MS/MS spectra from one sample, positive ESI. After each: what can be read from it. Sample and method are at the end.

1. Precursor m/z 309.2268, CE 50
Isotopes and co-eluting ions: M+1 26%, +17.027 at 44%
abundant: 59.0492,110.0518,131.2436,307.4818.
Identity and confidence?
The ion is C15H33O6+. This scan alone may not settle the call. Some main peaks are unassigned, so the spectrum may be mixed. Retention 235 s.

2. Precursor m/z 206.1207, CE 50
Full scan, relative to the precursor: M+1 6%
abundant: 147.0473 [C6H11O2S+ (loss of C3H9N)]. less abundant: 61.0109 [C2H5S+],154.1344.
Best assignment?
Ion formula probably C9H20NO2S+. Retention 235 s.

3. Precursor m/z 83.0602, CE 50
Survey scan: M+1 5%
abundant: 42.0338 [C2H4N+ (loss of C2H3N)]. less abundant: 83.0603 [precursor]. low abundance: 40.1386,45.7373.
Annotation?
The ion is C4H7N2+. This scan alone may not settle the call. Retention 236 s.

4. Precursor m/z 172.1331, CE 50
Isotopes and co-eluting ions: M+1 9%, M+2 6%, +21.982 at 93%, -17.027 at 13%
abundant: 67.0544 [C5H7+],104.4681,109.1010 [C8H13+ (loss of CH5NO2)],162.1022.
What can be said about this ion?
The ion is C9H18NO2+. Retention 236 s.

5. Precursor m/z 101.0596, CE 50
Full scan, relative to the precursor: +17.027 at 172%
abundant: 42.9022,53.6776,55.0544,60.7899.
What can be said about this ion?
The ion is C5H9O2+. This scan alone may not settle the call. Some main peaks are unassigned, so the spectrum may be mixed. Retention 236 s.

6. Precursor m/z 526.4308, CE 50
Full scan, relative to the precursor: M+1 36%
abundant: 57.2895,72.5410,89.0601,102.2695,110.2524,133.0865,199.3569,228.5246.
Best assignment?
Ion formula probably C27H60NO8+. This scan alone may not settle the call. Some main peaks are unassigned, so the spectrum may be mixed. Retention 236 s.

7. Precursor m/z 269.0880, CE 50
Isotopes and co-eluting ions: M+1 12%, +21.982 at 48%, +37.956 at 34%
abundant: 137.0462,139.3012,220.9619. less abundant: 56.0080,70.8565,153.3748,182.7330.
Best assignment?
Ion formula probably C10H13N4O5+. Some main peaks are unassigned, so the spectrum may be mixed. Retention 236 s.

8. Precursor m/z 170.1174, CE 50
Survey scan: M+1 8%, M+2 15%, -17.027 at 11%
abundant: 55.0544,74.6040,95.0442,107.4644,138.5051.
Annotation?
The ion is C9H16NO2+. This scan alone may not settle the call. Some main peaks are unassigned, so the spectrum may be mixed. Retention 236 s.

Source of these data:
Source: Homo sapiens (uninfected)
Mass spectrometer: Thermo Orbitrap Exploris 240
This injection: material: red blood cells; dose: 41 µM; health: uninfected; time: 12 h; chromatography: HILIC; Atlantis Premier BEH Z-HILIC (100 x 2.1mm, 1.7um)
Dataset: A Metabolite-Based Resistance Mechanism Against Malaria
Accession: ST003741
